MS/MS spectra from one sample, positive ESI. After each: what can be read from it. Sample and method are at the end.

MsmsSpectrum(title="S1", pepmass=319.1520, masses=np.array([277.131,259.120,302.125,231.078,284.115,278.134,110.072,233.143,319.153,120.082,150.056,232.079,303.130,84.080,260.122,187.088,86.097,151.061,230.092,257.111]), heights=np.array([1.00,0.37,0.32,0.26,0.19,0.13,0.07,0.07,0.07,0.07,0.07,0.05,0.05,0.05,0.05,0.05,0.05,0.05,0.04,0.04]), annotation=["C13H17N4O3+ (CH2N2 lost)","C13H15N4O2+ (CH4N2O lost)","C14H16N5O3+ (NH3 lost)","C12H11N2O3+ (C2H8N4 lost)","C14H14N5O2+ (H2O + NH3 lost)","","C5H8N3+","C12H17N4O+ (C2H2N2O2 lost)","C14H19N6O3+ (precursor)","C8H10N+ (C6H9N5O3 lost)","C8H8NO2+ (C6H11N5O lost)","","","C5H10N+","","C11H11N2O+ (C3H8N4O2 lost)","C5H12N+","C6H7N4O+ (C8H12N2O2 lost)","",""])
-> Best ion formula, uncertain: C14H19N6O3+. Confidence 0.77. tR 2.9 min.

MsmsSpectrum(title="S2", pepmass=396.1788, masses=np.array([120.082,136.077,249.128,165.055,86.098,182.084,231.098,187.109,72.082,102.058,110.071,121.083,251.105,237.089,84.045,204.101,84.080,130.086,147.113,298.110,216.070,277.123]), heights=np.array([1.00,0.48,0.15,0.14,0.14,0.13,0.10,0.09,0.09,0.08,0.08,0.07,0.07,0.06,0.06,0.06,0.06,0.05,0.05,0.05,0.05,0.05]), annotation=["C8H10N+","C8H10NO+","","C9H9O3+","C5H12N+","C9H12NO3+","C9H15N2O5+ (C9H11NO2 lost)","C8H15N2O3+","C4H10N+","","C5H8N3+","","C12H15N2O4+ (C6H11NO3 lost)","C11H13N2O4+ (C7H13NO3 lost)","C4H6NO+","","C5H10N+","C6H12NO2+","C6H15N2O2+","C17H16NO4+ (CH10N2O3 lost)","",""])
-> Best ion formula, uncertain: C18H26N3O7+. Confidence 0.70. tR 2.8 min.

MsmsSpectrum(title="S3", pepmass=380.1847, masses=np.array([120.081,136.077,378.123,219.151,189.089,72.080,167.083,121.084,84.080,173.129,182.084,110.072,102.056,150.057,144.071,281.110,70.067,283.133,156.080,84.042,201.127,130.091]), heights=np.array([1.00,0.23,0.16,0.14,0.10,0.10,0.09,0.09,0.08,0.07,0.07,0.07,0.07,0.06,0.06,0.06,0.06,0.06,0.06,0.05,0.05,0.05]), annotation=["C8H10N+","C8H10NO+","","C13H19N2O+ (C5H7NO5 lost)","C7H13N2O4+ (C11H13NO2 lost)","","C8H11N2O2+","","C5H10N+","C8H17N2O2+","C9H12NO3+ (C9H14N2O3 lost)","C5H8N3+","C4H8NO2+","C8H8NO2+","","","C4H8N+","","","","",""])
-> Likely formula C18H25N3O6 ([M+H]+, ion C18H26N3O6+). Confidence 0.80. tR 2.8 min.
Possible structures for C18H25N3O6 [M+H]+ (probability): 0.20 Val-Phe-Asp, CC(C)C(N)C(=O)NC(Cc1ccccc1)C(=O)NC(CC(=O)O)C(=O)O | 0.80 none of these

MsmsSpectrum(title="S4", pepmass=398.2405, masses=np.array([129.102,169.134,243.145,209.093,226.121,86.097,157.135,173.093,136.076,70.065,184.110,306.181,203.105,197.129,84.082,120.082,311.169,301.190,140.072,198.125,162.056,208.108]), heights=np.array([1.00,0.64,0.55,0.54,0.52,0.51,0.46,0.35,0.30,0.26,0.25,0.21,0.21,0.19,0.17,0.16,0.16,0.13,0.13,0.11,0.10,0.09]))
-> Fragments with one fitting formula: 120.082 C8H10N+, 86.097 C5H12N+, 84.082 C5H10N+, 70.065 C4H8N+. No formula scored well. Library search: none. tR 2.9 min.

MsmsSpectrum(title="S5", pepmass=256.1919, masses=np.array([256.192,238.181,220.171,234.954,239.185,132.044,156.078,110.071,212.055,221.174,120.081,218.155,108.082,198.925,122.096,123.046,96.085,252.956,192.173,79.055,216.939,235.949]), heights=np.array([1.00,0.67,0.32,0.15,0.10,0.06,0.06,0.05,0.04,0.04,0.04,0.04,0.04,0.04,0.03,0.03,0.03,0.03,0.03,0.03,0.03,0.03]), annotation=["C14H26NO3+ (precursor)","C14H24NO2+ (H2O lost)","C14H22NO+ (2 H2O lost)","","","","","","","","C8H10N+ (C6H16O3 lost)","","C7H10N+ (C7H16O3 lost)","","","C7H7O2+ (C7H19NO lost)","","","","C6H7+ (C8H19NO3 lost)","",""])
-> Best ion formula, uncertain: C14H26NO3+. Confidence 0.64. tR 3.0 min.

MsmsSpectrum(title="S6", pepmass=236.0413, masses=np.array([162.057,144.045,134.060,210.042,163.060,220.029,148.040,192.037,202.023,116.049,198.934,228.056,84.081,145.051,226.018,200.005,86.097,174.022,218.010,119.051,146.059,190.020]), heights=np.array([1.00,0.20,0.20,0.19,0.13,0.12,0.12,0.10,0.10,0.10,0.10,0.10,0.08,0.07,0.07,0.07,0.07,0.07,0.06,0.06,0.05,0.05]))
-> Fragments with one fitting formula: 84.081 C5H10N+. No formula scored well. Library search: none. tR 2.9 min.

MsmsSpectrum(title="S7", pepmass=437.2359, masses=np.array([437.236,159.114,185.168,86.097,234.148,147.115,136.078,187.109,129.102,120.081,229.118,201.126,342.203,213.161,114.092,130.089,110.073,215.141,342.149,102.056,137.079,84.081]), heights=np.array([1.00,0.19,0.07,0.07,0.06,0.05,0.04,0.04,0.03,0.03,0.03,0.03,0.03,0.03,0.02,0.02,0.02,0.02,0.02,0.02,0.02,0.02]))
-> Fragments with one fitting formula: 136.078 C8H10NO+, 102.056 C4H8NO2+, 86.097 C5H12N+, 84.081 C5H10N+. No formula scored well. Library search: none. tR 3.3 min.

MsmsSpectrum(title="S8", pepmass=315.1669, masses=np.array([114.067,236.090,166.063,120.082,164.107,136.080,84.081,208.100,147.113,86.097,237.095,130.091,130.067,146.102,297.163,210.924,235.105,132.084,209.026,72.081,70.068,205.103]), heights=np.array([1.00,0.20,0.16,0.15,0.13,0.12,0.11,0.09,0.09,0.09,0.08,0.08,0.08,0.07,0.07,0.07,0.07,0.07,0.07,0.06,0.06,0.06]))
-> Fragments with one fitting formula: 147.113 C6H15N2O2+, 130.067 C9H8N+, 120.082 C8H10N+, 86.097 C5H12N+, 84.081 C5H10N+, 72.081 C4H10N+. No formula scored well. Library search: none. tR 3.1 min.

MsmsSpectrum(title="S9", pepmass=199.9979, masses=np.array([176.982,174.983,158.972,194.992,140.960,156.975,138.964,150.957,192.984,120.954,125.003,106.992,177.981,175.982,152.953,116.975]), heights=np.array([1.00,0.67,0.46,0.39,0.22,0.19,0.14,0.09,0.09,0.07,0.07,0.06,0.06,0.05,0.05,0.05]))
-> Reads as inorganic or metal-containing ion. Confidence 0.80. tR 2.4 min.

MsmsSpectrum(title="S10", pepmass=467.2500, masses=np.array([467.250,362.209,423.264,136.076,425.242,84.081,86.097,129.102,110.072,318.219,156.077,380.218,363.208,172.076,191.120,120.081,130.087,424.265,147.079,252.176,116.072,426.243]), heights=np.array([1.00,0.17,0.12,0.11,0.10,0.08,0.07,0.06,0.05,0.05,0.05,0.05,0.05,0.04,0.04,0.04,0.04,0.03,0.03,0.03,0.03,0.03]), annotation=["C20H36N4NaO7+ (precursor)","","C19H36N4NaO5+ (CO2 lost)","C8H10NO+","","C5H10N+","C5H12N+","","C5H8N3+","","C6H10N3O2+","","C18H27N4O4+ (C2H9NaO3 lost)","C11H10NO+","C11H15N2O+","C8H10N+","C6H12NO2+","","C8H12NaO+","","C5H10NO2+",""])
-> Best ion formula, uncertain: C20H36N4NaO7+. This ion alone may not settle the call. Confidence 0.65. tR 3.0 min.

MsmsSpectrum(title="S11", pepmass=310.1483, masses=np.array([146.028,310.148,100.022,110.073,84.081,105.002,86.095,130.089]), heights=np.array([1.00,0.51,0.24,0.09,0.06,0.06,0.05,0.05]), annotation=["C5H8NO2S+ (C11H16O lost)","C16H24NO3S+ (precursor)","C4H6NS+","","C5H10N+","C3H5O2S+","",""])
-> Likely formula C16H23NO3S ([M+H]+, ion C16H24NO3S+). This scan alone may not settle the call. Confidence 0.70. tR 3.0 min.
Possible structures for C16H23NO3S [M+H]+ (probability): 0.21 CCC(C)(C)c1ccc(OCC2NC(C(=O)O)CS2)cc1 | 0.04 Cc1ccc(C(C)(C)C)c(OCC2NC(C(=O)O)CS2)c1 | 0.75 none of these

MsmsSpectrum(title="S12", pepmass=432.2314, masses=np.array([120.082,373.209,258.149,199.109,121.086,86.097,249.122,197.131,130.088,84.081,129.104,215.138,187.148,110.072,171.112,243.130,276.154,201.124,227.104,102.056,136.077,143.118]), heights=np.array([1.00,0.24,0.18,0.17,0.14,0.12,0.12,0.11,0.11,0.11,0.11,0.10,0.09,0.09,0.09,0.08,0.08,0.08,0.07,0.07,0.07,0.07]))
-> Fragments with one fitting formula: 129.104 C6H13N2O+, 120.082 C8H10N+, 102.056 C4H8NO2+, 86.097 C5H12N+, 84.081 C5H10N+. No formula scored well. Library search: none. tR 3.3 min.

MsmsSpectrum(title="S13", pepmass=265.1565, masses=np.array([120.082,72.082,116.071,103.054,166.087,172.115,121.086,107.049,183.114]), heights=np.array([1.00,0.17,0.15,0.10,0.08,0.05,0.04,0.04,0.04]), annotation=["C8H10N+ (C6H11NO3 lost)","C4H10N+ (C10H11NO3 lost)","C5H10NO2+ (C9H11NO lost)","C8H7+ (C6H14N2O3 lost)","C9H12NO2+ (C5H9NO lost)","C12H14N+ (C2H7NO3 lost)","","C7H7O+ (C7H14N2O2 lost)","C9H15N2O2+ (C5H6O lost)"])
-> Likely formula C14H20N2O3 ([M+H]+, ion C14H21N2O3+). Confidence 0.96. tR 3.0 min.
Possible structures for C14H20N2O3 [M+H]+ (probability): 0.10 Valylphenylalanine, CC(C)C(N)C(=O)NC(Cc1ccccc1)C(=O)O | 0.90 none of these

MsmsSpectrum(title="S14", pepmass=337.1637, masses=np.array([234.126,120.082,235.127,110.071,84.081,86.037,176.073,86.097,136.078]), heights=np.array([1.00,0.23,0.13,0.11,0.06,0.06,0.06,0.06,0.04]), annotation=["C12H16N3O2+ (C2H5N3O2 lost)","C8H10N+","","C5H8N3+","C5H10N+","","C10H10NO2+ (C4H11N5O2 lost)","C5H12N+","C8H10NO+"])
-> Best ion formula, uncertain: C14H21N6O4+. This ion alone may not settle the call. Confidence 0.73. tR 3.0 min.

MsmsSpectrum(title="S15", pepmass=332.2190, masses=np.array([173.130,128.109,129.105,86.097,132.044,101.071,187.146,110.072,74.061,174.132,130.086,330.120,141.104,147.114,120.082,170.059,72.081,84.081,244.109,136.076,70.066,112.113]), heights=np.array([1.00,0.34,0.21,0.17,0.15,0.13,0.12,0.12,0.12,0.10,0.10,0.09,0.09,0.08,0.08,0.08,0.08,0.07,0.07,0.07,0.07,0.06]), annotation=["C8H17N2O2+ (C7H13NO3 lost)","C7H14NO+","","C5H12N+","","C4H9N2O+","C9H19N2O2+ (C6H11NO3 lost)","C5H8N3+","C3H8NO+","","C6H12NO2+","","C7H13N2O+ (C8H17NO4 lost)","C6H15N2O2+ (C9H15NO3 lost)","C8H10N+","","C4H10N+","C5H10N+","","C8H10NO+ (C7H20N2O4 lost)","C4H8N+","C7H14N+"])
-> Likely formula C15H29N3O5 ([M+H]+, ion C15H30N3O5+). Confidence 0.95. tR 3.1 min.
Possible structures for C15H29N3O5 [M+H]+ (probability): 0.19 Thr-Val-Ile, CCC(C)C(NC(=O)C(NC(=O)C(N)C(C)O)C(C)C)C(=O)O | 0.17 Thr-Val-Leu, CC(C)CC(NC(=O)C(NC(=O)C(N)C(C)O)C(C)C)C(=O)O | 0.64 none of these

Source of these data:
Source: Mus musculus
Instrument: maXis
Study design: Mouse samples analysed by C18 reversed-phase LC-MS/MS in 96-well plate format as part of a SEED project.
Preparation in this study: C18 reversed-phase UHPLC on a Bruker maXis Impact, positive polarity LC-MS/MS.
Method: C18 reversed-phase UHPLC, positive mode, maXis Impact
Dataset: SEED - select analysis files
